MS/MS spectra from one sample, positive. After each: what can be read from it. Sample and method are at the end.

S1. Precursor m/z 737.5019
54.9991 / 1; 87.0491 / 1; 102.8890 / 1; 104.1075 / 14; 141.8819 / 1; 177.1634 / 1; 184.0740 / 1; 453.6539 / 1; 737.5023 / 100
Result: The ion is C36H74NaO13+. Another ion of the same compound would help confirm this. It comes off at 23.9 min.

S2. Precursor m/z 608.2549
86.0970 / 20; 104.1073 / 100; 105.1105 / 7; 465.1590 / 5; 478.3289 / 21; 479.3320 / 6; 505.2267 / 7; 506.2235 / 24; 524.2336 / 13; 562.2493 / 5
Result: Fragments with one fitting formula: 104.1073 C5H14NO+, 86.0970 C5H12N+. It comes off at 23.9 min.

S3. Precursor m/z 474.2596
59.0499 / 21 "C3H7O+"; 120.9663 / 25; 145.9981 / 4 "C2H6NNaO3P+"; 164.0083 / 12 "C2H8NNaO4P+"; 195.0026 / 7 "C3H9NaO6P+"; 311.2580 / 40 "C19H35O3+"; 312.2635 / 4; 413.2054 / 16; 431.2171 / 100 "C19H37NaO7P+ loss of C2H5N"; 432.2215 / 10
Result: A weak lead: LPE 16:1, C21H42NO7P, [M+Na]+. Confidence 0.52. It comes off at 23.9 min.

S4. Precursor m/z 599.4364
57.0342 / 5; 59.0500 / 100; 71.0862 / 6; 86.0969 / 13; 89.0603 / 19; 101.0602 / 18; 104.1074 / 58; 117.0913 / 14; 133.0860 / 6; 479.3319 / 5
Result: Fragments with one fitting formula: 133.0860 C6H13O3+, 117.0913 C6H13O2+, 104.1074 C5H14NO+, 101.0602 C5H9O2+, 89.0603 C4H9O2+, 86.0969 C5H12N+, 71.0862 C5H11+, 57.0342 C3H5O+. It comes off at 24.0 min.

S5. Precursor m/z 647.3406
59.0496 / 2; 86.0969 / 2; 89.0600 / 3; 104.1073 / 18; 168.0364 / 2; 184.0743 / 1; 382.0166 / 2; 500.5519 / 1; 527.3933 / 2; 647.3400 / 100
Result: Fragments with one fitting formula: 104.1073 C5H14NO+, 89.0600 C4H9O2+, 86.0969 C5H12N+, 59.0496 C3H7O+. It comes off at 24.0 min.

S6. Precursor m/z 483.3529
57.0344 / 8 "C3H5O+"; 59.0499 / 100 "C3H7O+"; 89.0602 / 21 "C4H9O2+"; 101.0602 / 16 "C5H9O2+"; 104.1072 / 14; 115.0751 / 4 "C6H11O2+"; 117.0913 / 23 "C6H13O2+"; 133.0860 / 17 "C6H13O3+"; 184.0735 / 3
Result: Likely PPG (8), CC(O)COC(C)COC(C)COC(C)COC(C)COC(C)COC(C)COC(C)CO or a close isomer (C24H50O9, [M+H]+). Likely class: Organooxygen compounds. Confidence 0.90. It comes off at 24.0 min.
Possible structures for C24H50O9 [M+H]+ (probability): 25% PPG (8), CC(O)COC(C)COC(C)COC(C)COC(C)COC(C)COC(C)COC(C)CO | 12% CC(O)COC(C)COC(C)COC(C)COCC(C)OCC(C)OCC(C)OCC(C)O | 63% other

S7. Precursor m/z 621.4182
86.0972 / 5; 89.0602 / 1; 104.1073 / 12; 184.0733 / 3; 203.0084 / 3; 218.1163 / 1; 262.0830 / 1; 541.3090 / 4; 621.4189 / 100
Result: Fragments with one fitting formula: 104.1073 C5H14NO+, 89.0602 C4H9O2+, 86.0972 C5H12N+. It comes off at 24.0 min.

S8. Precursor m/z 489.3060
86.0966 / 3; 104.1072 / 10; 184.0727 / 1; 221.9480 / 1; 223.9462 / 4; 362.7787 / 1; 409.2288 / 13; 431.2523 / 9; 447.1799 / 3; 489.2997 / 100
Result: Fragments with one fitting formula: 104.1072 C5H14NO+, 86.0966 C5H12N+. It comes off at 24.0 min.

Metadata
Sample origin: Bathymodiolus azoricus
Instrument: Q Exactive
Preparation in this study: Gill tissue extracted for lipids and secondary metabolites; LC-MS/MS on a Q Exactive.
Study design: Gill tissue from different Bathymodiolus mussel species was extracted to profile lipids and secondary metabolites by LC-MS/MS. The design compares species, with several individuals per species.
Sample: material: gill tissue
Dataset: Bathymodiolus comp
Keywords: metabolomics
Repository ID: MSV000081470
